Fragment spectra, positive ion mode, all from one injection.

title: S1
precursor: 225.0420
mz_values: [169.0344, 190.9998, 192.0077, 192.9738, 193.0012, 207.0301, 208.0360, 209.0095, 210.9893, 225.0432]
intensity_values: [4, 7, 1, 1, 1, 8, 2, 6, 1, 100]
annotation: [null, "C9H4ClN2O+ loss of CH6O", null, null, null, "C10H8ClN2O+ loss of H2O", null, "C9H6ClN2O2+ loss of CH4", null, "precursor"]
-> Tentative composition C10H10ClN2O2+. (p = 0.52). Observed at 208 s.

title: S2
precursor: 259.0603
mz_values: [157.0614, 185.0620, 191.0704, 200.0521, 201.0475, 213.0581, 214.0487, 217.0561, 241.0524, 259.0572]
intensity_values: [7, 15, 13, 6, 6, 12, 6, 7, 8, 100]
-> Ion C14H11O5+, likely [M+H]+ of C14H10O5; structure open. Observed at 260 s.

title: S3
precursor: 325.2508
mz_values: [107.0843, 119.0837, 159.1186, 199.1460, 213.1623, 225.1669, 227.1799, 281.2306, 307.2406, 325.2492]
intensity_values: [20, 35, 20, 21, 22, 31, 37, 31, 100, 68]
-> Tentative composition C23H33O+. Observed at 310 s.

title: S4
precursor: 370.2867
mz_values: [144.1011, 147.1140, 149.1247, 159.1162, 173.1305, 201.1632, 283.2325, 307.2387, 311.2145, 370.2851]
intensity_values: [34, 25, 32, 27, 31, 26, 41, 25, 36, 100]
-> Mass differences fit C3H9N to 311.2145. No formula scored well. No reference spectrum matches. Observed at 315 s.

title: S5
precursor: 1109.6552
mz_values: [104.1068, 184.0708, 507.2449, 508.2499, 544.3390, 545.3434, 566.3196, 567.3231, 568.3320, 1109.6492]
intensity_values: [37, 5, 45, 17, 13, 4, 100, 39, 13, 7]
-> Tentative composition C56H100N2NaO14P2+. Much of the strong signal is not assigned to this ion. Observed at 348 s.

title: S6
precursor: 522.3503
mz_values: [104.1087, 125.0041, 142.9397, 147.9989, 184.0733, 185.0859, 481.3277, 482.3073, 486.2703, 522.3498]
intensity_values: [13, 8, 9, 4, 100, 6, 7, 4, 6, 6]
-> No formula scored well. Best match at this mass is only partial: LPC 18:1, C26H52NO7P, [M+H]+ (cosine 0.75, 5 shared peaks). Observed at 400 s.

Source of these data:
Source given for the study: animalia
Acquired on: maXis
Preparation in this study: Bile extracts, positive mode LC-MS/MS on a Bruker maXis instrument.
Material: bile
Method: positive mode LC-MS/MS, maXis
Project: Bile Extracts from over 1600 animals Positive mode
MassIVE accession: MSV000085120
